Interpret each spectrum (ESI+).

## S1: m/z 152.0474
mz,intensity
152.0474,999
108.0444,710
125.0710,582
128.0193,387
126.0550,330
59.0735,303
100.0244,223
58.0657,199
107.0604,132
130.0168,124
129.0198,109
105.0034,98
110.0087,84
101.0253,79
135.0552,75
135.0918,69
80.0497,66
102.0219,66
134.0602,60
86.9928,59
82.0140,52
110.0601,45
Low-mass fragments fit 108.0444 C6H6NO+, 80.0497 C5H6N+, 58.0657 C3H8N+. No confident formula. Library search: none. It comes off at 242 s.

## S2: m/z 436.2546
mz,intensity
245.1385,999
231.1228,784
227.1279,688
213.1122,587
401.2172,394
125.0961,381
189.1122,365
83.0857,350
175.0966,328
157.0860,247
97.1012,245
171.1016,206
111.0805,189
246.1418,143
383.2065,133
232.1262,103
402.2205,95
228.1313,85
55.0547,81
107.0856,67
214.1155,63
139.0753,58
Mass differences fit H2O + NH3 to 401.2172. Assigned ions: 401.2172 C20H33O8+, 245.1385 C12H21O5+, 231.1228 C11H19O5+, 227.1279 C12H19O4+, 213.1122 C11H17O4+, 125.0961 C8H13O+. Ion formula probably C20H38NO9+. It comes off at 217 s.

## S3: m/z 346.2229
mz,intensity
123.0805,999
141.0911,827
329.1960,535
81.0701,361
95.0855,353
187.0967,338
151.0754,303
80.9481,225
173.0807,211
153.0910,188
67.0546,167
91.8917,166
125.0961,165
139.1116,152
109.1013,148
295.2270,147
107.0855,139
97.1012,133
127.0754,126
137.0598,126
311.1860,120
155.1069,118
Mass differences fit NH3 to 329.1960, H2O + NH3 to 311.1860. Low-mass fragments fit 141.0911 C8H13O2+, 123.0805 C8H11O+, 95.0855 C7H11+, 81.0701 C6H9+, 67.0546 C5H7+. Formula candidates: C17H32NO6+ (88% of fragment height). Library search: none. It comes off at 241 s.

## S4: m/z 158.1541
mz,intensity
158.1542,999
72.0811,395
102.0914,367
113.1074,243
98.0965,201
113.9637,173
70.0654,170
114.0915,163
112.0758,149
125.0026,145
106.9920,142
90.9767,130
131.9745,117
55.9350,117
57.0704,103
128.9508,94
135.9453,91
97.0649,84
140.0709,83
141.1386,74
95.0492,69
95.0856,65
Mass differences fit C4H8 to 102.0914. Fragments: 102.0914 C5H12NO+, 98.0965 C6H12N+, 72.0811 C4H10N+, 70.0654 C4H8N+. C9H20NO+; most likely C9H19NO as [M+H]+. No structure assigned. It comes off at 245 s.

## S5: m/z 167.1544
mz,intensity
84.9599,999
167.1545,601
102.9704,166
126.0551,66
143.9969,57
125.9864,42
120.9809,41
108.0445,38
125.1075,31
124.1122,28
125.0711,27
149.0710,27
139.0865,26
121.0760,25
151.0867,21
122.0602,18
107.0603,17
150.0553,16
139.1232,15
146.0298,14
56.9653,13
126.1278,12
Ion formula probably C10H19N2+. This ion alone may not settle the call. Some main peaks are unassigned, so the spectrum may be mixed. It comes off at 213 s.

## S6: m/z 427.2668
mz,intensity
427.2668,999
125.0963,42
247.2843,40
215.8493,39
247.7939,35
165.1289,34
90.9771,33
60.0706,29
Ion formula probably C21H40NaO7+. This ion alone may not settle the call. It comes off at 225 s.

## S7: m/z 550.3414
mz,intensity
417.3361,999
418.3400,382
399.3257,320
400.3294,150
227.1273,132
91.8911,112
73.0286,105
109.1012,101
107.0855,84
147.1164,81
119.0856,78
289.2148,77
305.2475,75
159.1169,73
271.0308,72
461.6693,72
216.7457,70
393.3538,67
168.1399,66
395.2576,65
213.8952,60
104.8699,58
The ion is C27H52NO8S+. It comes off at 211 s.

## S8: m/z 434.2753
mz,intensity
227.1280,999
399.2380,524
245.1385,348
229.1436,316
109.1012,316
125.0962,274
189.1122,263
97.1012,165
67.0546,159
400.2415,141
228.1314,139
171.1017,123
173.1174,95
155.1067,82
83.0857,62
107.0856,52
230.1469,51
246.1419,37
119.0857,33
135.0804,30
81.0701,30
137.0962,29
Mass differences fit H2O + NH3 to 399.2380. Peaks explained: 399.2380 C21H35O7+, 227.1280 C12H19O4+. C21H40NO8+; most likely C21H36O8 as [M+NH4]+. No structure assigned. It comes off at 251 s.

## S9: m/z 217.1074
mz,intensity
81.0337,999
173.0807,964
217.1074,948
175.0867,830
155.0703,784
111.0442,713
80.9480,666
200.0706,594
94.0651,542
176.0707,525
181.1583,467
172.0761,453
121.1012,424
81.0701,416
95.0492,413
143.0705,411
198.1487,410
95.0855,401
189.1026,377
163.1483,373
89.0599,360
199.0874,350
Ion formula probably C10H17O5+. A better scan would help confirm this. It comes off at 207 s.
Possible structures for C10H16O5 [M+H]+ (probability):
Lactone G (AA-DEG), O=C1CCCCC(=O)OCCOCCO1: 13%
none of these: 87%

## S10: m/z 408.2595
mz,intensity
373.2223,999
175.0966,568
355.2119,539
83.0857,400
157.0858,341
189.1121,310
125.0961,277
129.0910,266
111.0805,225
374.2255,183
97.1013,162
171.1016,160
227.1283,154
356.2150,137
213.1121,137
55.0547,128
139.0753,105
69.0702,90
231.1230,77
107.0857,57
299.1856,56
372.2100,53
Mass differences fit H2O + NH3 to 373.2223. Peaks explained: 373.2223 C19H33O7+, 175.0966 C8H15O4+. Ion formula probably C19H38NO8+. It comes off at 226 s.

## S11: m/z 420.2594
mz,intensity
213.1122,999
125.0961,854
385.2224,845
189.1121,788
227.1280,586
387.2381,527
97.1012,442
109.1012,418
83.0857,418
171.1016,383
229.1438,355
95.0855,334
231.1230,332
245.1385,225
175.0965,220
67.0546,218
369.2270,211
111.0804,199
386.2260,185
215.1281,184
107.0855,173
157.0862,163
Mass differences fit H2O + NH3 to 385.2224. Peaks explained: 385.2224 C20H33O7+, 213.1122 C11H17O4+, 125.0961 C8H13O+. Ion formula probably C20H38NO8+. It comes off at 239 s.

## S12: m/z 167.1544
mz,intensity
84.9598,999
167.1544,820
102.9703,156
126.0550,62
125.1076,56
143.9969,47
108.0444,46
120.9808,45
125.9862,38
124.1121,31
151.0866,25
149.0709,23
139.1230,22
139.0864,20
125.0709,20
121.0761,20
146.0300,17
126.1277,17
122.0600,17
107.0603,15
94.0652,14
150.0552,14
Ion formula probably C10H19N2+. This ion alone may not settle the call. Some main peaks are unassigned, so the spectrum may be mixed. It comes off at 235 s.

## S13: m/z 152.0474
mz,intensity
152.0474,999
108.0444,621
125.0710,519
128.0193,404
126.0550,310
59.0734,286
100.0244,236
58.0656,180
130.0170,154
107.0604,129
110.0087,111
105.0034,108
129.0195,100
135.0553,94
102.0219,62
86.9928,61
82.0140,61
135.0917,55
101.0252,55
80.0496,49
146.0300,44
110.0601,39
Low-mass fragments fit 108.0444 C6H6NO+, 80.0496 C5H6N+, 58.0656 C3H8N+. No confident formula. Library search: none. It comes off at 253 s.

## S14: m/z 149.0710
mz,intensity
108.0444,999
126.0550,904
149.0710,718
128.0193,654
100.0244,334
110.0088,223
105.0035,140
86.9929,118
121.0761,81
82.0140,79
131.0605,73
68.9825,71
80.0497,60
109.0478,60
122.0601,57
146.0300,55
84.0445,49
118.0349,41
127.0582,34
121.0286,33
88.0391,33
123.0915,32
The ion is C8H9N2O+. A better scan would help confirm this. Some main peaks are unassigned, so the spectrum may be mixed. It comes off at 216 s.

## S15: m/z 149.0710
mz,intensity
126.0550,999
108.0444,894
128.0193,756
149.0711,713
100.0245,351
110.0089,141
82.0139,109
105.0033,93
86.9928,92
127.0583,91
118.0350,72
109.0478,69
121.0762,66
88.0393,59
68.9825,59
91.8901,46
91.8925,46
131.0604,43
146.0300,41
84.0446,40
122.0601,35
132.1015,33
Peaks explained: 131.0604 C8H7N2+, 121.0762 C7H9N2+, 108.0444 C6H6NO+. The ion is C8H9N2O+. Some main peaks are unassigned, so the spectrum may be mixed. It comes off at 232 s.

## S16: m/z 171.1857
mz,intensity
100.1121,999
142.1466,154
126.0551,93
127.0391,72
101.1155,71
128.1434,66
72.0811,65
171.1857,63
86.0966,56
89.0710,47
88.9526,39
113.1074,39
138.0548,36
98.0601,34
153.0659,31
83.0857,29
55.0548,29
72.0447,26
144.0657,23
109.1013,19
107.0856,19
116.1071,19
Fragment formulas: 128.1434 C8H18N+, 100.1121 C6H14N+, 86.0966 C5H12N+, 72.0811 C4H10N+. C10H23N2+; most likely C10H22N2 as [M+H]+. No structure assigned. It comes off at 240 s.

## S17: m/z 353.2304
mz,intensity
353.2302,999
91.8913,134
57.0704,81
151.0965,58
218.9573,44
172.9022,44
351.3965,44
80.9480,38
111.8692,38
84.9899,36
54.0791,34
Ion formula probably C18H34NaO5+. This ion alone may not settle the call. It comes off at 245 s.

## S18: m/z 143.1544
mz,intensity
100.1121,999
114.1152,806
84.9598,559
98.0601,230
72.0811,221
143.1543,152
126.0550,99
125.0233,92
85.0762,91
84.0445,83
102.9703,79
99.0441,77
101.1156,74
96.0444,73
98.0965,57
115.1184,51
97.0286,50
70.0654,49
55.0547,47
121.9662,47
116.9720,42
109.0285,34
Main product ions: 100.1121 C6H14N+, 72.0811 C4H10N+. C8H19N2+; most likely C8H18N2 as [M+H]+. No structure assigned. It comes off at 202 s.

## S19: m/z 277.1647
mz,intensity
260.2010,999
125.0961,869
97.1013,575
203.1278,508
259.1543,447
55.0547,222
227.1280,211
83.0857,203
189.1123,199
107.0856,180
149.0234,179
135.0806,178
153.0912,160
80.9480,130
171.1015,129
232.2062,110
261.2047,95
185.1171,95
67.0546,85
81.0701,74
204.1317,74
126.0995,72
Mass differences fit H2O to 259.1543, C6H12O6 to 97.1013. Main product ions: 259.1543 C13H23O5+, 203.1278 C10H19O4+, 125.0961 C8H13O+, 97.1013 C7H13+. C13H25O6+; most likely C13H24O6 as [M+H]+. No structure assigned. It comes off at 198 s.
Possible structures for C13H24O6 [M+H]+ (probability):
9-O-(2,3-dihydroxypropyl) 1-O-methyl nonanedioate, COC(=O)CCCCCCCC(=O)OCC(O)CO (in silico): 14%
none of these: 86%

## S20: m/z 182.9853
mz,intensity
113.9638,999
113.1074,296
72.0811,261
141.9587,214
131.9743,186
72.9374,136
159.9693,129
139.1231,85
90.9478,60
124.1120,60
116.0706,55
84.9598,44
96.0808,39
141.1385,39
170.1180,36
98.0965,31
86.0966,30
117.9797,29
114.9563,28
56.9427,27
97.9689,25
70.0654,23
Reads as inorganic or metal-containing ion. It comes off at 236 s.

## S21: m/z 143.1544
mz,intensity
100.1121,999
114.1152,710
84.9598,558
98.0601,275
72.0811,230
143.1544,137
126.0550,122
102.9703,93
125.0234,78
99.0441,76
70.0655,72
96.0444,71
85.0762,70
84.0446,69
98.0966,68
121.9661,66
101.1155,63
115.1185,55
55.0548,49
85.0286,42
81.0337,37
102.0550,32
Fragment formulas: 100.1121 C6H14N+, 72.0811 C4H10N+, 70.0655 C4H8N+. C8H19N2+; most likely C8H18N2 as [M+H]+. No structure assigned. It comes off at 214 s.

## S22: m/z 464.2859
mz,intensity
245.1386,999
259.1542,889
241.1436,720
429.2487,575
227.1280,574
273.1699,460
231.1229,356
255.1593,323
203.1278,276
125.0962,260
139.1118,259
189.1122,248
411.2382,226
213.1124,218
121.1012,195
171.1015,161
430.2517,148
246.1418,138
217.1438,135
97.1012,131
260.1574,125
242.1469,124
Mass differences fit H2O + NH3 to 429.2487. Assigned ions: 259.1542 C13H23O5+, 245.1386 C12H21O5+. Ion formula probably C22H42NO9+. It comes off at 241 s.

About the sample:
Species: Homo sapiens
Mass spectrometer: Q Exactive
Material: human milk
